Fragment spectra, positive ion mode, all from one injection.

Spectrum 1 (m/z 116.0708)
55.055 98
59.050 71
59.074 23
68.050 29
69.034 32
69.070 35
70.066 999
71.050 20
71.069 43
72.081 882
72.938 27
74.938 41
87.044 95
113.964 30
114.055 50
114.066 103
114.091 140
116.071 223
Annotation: [M+H]+ of C5H9NO2; best candidate, uncertain: Proline, O=C(O)C1CCCN1. It comes off at 6.8 min.
Structure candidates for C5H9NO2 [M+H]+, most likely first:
Proline, O=C(O)C1CCCN1 0.68
2-imino-3-methylbutanoic acid, CC(C)C(=N)C(=O)O 0.04
2-(prop-1-enylamino)acetic acid, CC=CNCC(=O)O 0.03
not listed 0.25
Fragment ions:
55.055 = C4H7+ (CH3NO2 lost)
59.050 = C3H7O+ (C2H3NO lost)
70.066 = C4H8N+ (CH2O2 lost)
72.081 = C4H10N+ (CO2 lost)
87.044 = C4H7O2+ (CH3N lost)
116.071 = precursor

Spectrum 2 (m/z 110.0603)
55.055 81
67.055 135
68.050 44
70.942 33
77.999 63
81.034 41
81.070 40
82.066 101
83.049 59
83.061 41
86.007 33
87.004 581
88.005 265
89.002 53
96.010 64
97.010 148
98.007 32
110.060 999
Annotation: The ion is C6H8NO+. This scan alone may not settle the call. It comes off at 6.8 min.

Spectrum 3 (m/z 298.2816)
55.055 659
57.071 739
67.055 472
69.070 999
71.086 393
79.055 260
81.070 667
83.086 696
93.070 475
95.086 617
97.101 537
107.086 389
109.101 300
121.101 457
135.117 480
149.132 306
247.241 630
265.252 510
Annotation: Tentatively the lipid FA 18:1 methyl ester (C19H36O2, [M+H]+). What was isolated is the M+1 isotope of that ion. It comes off at 6.8 min.

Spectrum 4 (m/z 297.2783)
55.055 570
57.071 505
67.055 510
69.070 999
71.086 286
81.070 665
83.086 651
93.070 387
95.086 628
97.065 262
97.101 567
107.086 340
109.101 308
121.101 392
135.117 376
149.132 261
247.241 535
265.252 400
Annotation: Tentatively the lipid FA 18:1 methyl ester (C19H36O2, [M+H]+). It comes off at 6.8 min.
Fragment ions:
55.055 = C4H7+
57.071 = C4H9+
67.055 = C5H7+
69.070 = C5H9+
71.086 = C5H11+
81.070 = C6H9+
83.086 = C6H11+
93.070 = C7H9+
95.086 = C7H11+
97.065 = C6H9O+
97.101 = C7H13+
107.086 = C8H11+
109.101 = C8H13+
135.117 = C10H15+
149.132 = C11H17+
247.241 = C18H31+ (CH6O2 lost)
265.252 = C18H33O+ (CH4O lost)

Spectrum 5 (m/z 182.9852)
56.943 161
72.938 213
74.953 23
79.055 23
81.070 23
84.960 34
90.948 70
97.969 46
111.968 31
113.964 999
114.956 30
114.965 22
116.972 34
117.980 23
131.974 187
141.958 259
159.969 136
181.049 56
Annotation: Likely inorganic or metal-containing ion. It comes off at 6.8 min.

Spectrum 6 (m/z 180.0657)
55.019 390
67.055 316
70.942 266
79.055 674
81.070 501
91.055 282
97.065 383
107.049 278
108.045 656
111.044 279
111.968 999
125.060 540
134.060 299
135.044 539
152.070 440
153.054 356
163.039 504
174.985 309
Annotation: Best ion formula, uncertain: C9H10NO3+. It comes off at 6.8 min.
Structure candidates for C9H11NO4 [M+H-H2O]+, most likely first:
dopa, NC(Cc1ccc(O)c(O)c1)C(=O)O 0.14
not listed 0.86
Fragment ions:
55.019 = C3H3O+
67.055 = C5H7+
79.055 = C6H7+
81.070 = C6H9+ (C3HNO3 lost)
91.055 = C7H7+ (C2H3NO3 lost)
97.065 = C6H9O+ (C3HNO2 lost)
107.049 = C7H7O+ (C2H3NO2 lost)
108.045 = C6H6NO+ (C3H4O2 lost)
111.044 = C6H7O2+ (C3H3NO lost)
125.060 = C7H9O2+ (C2HNO lost)
134.060 = C8H8NO+ (CH2O2 lost)
135.044 = C8H7O2+ (CH3NO lost)
152.070 = C8H10NO2+ (CO lost)
153.054 = C8H9O3+ (HCN lost)
163.039 = C9H7O3+ (NH3 lost)

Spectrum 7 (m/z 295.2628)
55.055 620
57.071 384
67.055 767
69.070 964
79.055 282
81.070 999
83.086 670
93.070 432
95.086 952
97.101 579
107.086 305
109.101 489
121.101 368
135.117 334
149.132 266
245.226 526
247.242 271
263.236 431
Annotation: Tentatively the lipid FA 18:1;O methyl ester (C19H36O3, [M+H-H2O]+). It comes off at 6.8 min.
Fragment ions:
55.055 = C4H7+
57.071 = C4H9+
67.055 = C5H7+
69.070 = C5H9+
79.055 = C6H7+
81.070 = C6H9+
83.086 = C6H11+
93.070 = C7H9+
95.086 = C7H11+
97.101 = C7H13+
107.086 = C8H11+
109.101 = C8H13+
135.117 = C10H15+
149.132 = C11H17+
247.242 = C18H31+ (CH4O2 lost)
263.236 = C18H31O+ (CH4O lost)

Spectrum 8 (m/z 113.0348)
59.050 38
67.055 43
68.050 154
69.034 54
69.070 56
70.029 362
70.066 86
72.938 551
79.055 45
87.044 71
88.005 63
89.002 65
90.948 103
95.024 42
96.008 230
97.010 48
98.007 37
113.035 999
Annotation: The ion is C4H5N2O2+. It comes off at 6.8 min.

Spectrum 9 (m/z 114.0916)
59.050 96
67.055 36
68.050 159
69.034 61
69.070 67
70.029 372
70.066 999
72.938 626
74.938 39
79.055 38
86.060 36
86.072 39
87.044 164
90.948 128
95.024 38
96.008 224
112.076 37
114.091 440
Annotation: C6H12NO+; most likely C6H11NO as [M+H]+. No structure assigned. It comes off at 6.8 min.
Structure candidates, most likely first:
Aminocaproic acid, NCCCCCC(=O)O as [M+H-H2O]+ 0.07
2,4,5-trimethyl-2,5-dihydro-1,3-oxazole, CC1=NC(C)OC1C as [M+H]+ 0.04
2-[[(1E)-buta-1,3-dienyl]amino]ethanol, C=CC=CNCCO as [M+H]+ 0.03
not listed 0.86
Fragment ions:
59.050 = C3H7O+ (C3H5N lost)
68.050 = C4H6N+ (C2H6O lost)
69.034 = C4H5O+ (C2H7N lost)
69.070 = C5H9+ (CH3NO lost)
70.029 = C3H4NO+ (C3H8 lost)
70.066 = C4H8N+ (C2H4O lost)
114.091 = precursor

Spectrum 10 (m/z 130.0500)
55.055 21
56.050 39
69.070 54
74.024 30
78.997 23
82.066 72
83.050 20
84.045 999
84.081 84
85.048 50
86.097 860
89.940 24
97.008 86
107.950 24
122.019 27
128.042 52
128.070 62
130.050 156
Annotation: [M+H]+ of C5H7NO3; probably Pyroglutamic acid, O=C1CCC(C(=O)O)N1 or a near isomer. Class: Carboxylic acids and derivatives. It comes off at 6.8 min.
Structure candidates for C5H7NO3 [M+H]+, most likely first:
Pyroglutamic acid, O=C1CCC(C(=O)O)N1 0.42
4-hydroxy-2,3-dihydro-1H-pyrrole-2-carboxylic acid, O=C(O)C1CC(O)=CN1 0.03
not listed 0.55
Fragment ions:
84.045 = C4H6NO+ (CH2O2 lost)
130.050 = precursor

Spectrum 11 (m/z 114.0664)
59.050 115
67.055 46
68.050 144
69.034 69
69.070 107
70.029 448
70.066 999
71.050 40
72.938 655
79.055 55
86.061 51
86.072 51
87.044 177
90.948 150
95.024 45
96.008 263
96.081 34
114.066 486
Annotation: Best ion formula, uncertain: C4H8N3O+. It comes off at 6.8 min.

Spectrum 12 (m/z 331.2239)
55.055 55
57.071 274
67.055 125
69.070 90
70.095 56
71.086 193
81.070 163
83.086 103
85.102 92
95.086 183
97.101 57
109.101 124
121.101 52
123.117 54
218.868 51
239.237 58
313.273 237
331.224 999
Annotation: Best ion formula, uncertain: C19H32NaO3+. It comes off at 6.8 min.
Fragment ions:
55.055 = C4H7+
57.071 = C4H9+
67.055 = C5H7+
69.070 = C5H9+
71.086 = C5H11+
81.070 = C6H9+
83.086 = C6H11+
85.102 = C6H13+
95.086 = C7H11+
97.101 = C7H13+
109.101 = C8H13+
123.117 = C9H15+
239.237 = C16H31O+ (C3HNaO2 lost)
331.224 = precursor

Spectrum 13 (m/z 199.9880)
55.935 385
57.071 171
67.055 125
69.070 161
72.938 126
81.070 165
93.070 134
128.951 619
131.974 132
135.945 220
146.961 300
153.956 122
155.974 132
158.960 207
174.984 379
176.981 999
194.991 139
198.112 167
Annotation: Likely inorganic or metal-containing ion. This scan alone may not settle the call. It comes off at 6.8 min.

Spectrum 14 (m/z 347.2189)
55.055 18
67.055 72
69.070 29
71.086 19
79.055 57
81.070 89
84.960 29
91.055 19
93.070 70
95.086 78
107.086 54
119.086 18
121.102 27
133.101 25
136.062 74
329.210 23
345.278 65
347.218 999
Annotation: Best ion formula, uncertain: C19H32NaO4+. It comes off at 6.8 min.
Fragment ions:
55.055 = C4H7+
67.055 = C5H7+
69.070 = C5H9+
71.086 = C5H11+
79.055 = C6H7+
81.070 = C6H9+
91.055 = C7H7+
93.070 = C7H9+
95.086 = C7H11+
107.086 = C8H11+
119.086 = C9H11+
133.101 = C10H13+
329.210 = C19H30NaO3+ (H2O lost)
347.218 = precursor

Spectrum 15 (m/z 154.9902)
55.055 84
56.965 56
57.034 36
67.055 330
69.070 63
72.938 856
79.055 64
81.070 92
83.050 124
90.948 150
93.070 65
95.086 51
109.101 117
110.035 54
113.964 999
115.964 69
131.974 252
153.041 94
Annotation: Likely iron adduct ion: FeC4H7N2O+. It comes off at 6.8 min.

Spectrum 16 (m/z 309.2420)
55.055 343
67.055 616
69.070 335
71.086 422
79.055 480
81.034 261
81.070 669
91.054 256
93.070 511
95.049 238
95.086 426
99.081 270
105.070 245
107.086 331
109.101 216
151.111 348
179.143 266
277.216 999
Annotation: Tentatively the lipid FA 18:3;O methyl ester (C19H32O3, [M+H]+). It comes off at 6.8 min.
Fragment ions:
55.055 = C4H7+
67.055 = C5H7+
69.070 = C5H9+
71.086 = C5H11+
79.055 = C6H7+
81.034 = C5H5O+
81.070 = C6H9+
91.054 = C7H7+
93.070 = C7H9+
95.049 = C6H7O+
95.086 = C7H11+
99.081 = C6H11O+
105.070 = C8H9+
107.086 = C8H11+
109.101 = C8H13+
151.111 = C10H15O+
179.143 = C12H19O+
277.216 = C18H29O2+ (CH4O lost)

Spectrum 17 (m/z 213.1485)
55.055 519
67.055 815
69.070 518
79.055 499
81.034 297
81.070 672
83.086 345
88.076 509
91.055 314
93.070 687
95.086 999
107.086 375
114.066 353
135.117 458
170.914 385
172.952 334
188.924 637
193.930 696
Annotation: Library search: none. Formula: undetermined. Small ions: 135.117 C10H15+, 107.086 C8H11+, 95.086 C7H11+, 93.070 C7H9+, 83.086 C6H11+, 81.070 C6H9+, 81.034 C5H5O+, 79.055 C6H7+, 69.070 C5H9+, 67.055 C5H7+, 55.055 C4H7+. It comes off at 6.9 min.

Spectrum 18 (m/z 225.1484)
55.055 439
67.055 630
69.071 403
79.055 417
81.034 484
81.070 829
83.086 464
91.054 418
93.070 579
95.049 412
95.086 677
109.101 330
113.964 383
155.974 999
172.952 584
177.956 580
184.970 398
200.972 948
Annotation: Best ion formula, uncertain: C13H21O3+. This scan alone may not settle the call. It comes off at 6.9 min.
Fragment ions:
55.055 = C4H7+
67.055 = C5H7+
69.071 = C5H9+
79.055 = C6H7+
81.034 = C5H5O+
81.070 = C6H9+
83.086 = C6H11+
91.054 = C7H7+
93.070 = C7H9+
95.049 = C6H7O+
95.086 = C7H11+
109.101 = C8H13+

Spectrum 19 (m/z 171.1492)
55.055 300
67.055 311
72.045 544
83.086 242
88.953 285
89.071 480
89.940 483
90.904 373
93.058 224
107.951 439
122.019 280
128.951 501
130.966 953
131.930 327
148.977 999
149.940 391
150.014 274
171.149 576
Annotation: Best ion formula, uncertain: C9H19N2O+. This scan alone may not settle the call. Much of the strong signal is not assigned to this ion. It comes off at 6.9 min.

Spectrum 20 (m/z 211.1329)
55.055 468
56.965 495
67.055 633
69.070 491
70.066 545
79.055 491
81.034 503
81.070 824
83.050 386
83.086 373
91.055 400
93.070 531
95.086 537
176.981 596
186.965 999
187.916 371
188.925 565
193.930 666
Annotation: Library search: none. Formula: undetermined. Small ions: 95.086 C7H11+, 93.070 C7H9+, 91.055 C7H7+, 83.086 C6H11+, 83.050 C5H7O+, 81.070 C6H9+, 81.034 C5H5O+, 79.055 C6H7+, 69.070 C5H9+, 67.055 C5H7+, 55.055 C4H7+. Often a marker: 91.055 (benzyl or tropylium); isomers are possible. It comes off at 6.9 min.

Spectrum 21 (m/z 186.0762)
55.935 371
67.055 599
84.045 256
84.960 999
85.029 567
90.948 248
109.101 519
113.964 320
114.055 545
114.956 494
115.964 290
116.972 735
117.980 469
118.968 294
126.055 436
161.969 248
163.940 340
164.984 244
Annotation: Best ion formula, uncertain: C8H12NO4+. The call may need more than this one scan. Much of the strong signal is not assigned to this ion. It comes off at 6.9 min.

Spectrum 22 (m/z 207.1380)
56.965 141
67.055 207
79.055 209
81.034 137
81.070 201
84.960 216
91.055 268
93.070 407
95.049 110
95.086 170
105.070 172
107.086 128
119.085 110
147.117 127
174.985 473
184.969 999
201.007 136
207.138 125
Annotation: Best ion formula, uncertain: C13H19O2+. Another ion of the same compound would help confirm this. It comes off at 6.9 min.
Fragment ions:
67.055 = C5H7+
79.055 = C6H7+
81.034 = C5H5O+
81.070 = C6H9+
91.055 = C7H7+
93.070 = C7H9+
95.049 = C6H7O+
95.086 = C7H11+
105.070 = C8H9+
107.086 = C8H11+
119.085 = C9H11+ (C4H8O2 lost)
147.117 = C11H15+ (C2H4O2 lost)
207.138 = precursor

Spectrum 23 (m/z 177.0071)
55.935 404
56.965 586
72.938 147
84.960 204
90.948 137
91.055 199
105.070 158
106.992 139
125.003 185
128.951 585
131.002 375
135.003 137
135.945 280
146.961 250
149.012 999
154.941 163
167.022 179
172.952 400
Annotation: Likely iron adduct ion: FeC2H9N4O2+. It comes off at 6.9 min.

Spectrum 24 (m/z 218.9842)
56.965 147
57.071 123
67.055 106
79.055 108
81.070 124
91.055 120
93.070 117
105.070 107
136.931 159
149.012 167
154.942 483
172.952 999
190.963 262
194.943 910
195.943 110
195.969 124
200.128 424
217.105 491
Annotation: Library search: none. Formula: undetermined. It comes off at 6.9 min.

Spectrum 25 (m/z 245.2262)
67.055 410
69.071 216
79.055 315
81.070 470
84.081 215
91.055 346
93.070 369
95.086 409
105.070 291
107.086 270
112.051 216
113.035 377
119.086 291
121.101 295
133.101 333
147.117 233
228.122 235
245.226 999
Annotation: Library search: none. Formula: undetermined. Small ions: 147.117 C11H15+, 133.101 C10H13+, 119.086 C9H11+, 107.086 C8H11+, 105.070 C8H9+, 95.086 C7H11+, 93.070 C7H9+, 91.055 C7H7+, 81.070 C6H9+, 79.055 C6H7+, 69.071 C5H9+, 67.055 C5H7+. Often a marker: 91.055 (benzyl or tropylium); isomers are possible. It comes off at 6.9 min.

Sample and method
Organism: Mus musculus
Acquired on: Q Exactive Plus
Study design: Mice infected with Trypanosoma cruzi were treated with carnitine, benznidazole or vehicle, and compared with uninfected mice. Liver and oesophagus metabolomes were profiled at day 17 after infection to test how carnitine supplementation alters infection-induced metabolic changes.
Material: oesophagus
Time: 17 days after infection
Method: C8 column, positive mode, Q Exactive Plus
Strain: C3H/HeJ
Health: healthy
Treatment: uninfected, no treatment
Study: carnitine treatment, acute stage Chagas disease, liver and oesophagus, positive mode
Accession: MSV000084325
